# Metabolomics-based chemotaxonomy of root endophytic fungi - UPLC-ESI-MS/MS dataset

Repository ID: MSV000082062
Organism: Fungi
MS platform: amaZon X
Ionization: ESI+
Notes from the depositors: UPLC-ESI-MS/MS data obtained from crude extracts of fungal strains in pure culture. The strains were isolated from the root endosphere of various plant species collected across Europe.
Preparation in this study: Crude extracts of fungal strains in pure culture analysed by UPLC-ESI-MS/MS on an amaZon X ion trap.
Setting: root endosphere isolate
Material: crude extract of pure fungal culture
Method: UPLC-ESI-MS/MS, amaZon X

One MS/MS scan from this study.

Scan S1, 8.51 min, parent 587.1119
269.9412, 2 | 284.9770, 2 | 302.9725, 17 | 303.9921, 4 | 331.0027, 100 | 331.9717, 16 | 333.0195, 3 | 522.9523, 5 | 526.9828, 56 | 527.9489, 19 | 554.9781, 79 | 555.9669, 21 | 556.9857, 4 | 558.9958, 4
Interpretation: Reads as inorganic or metal-containing ion. Confidence 0.65.
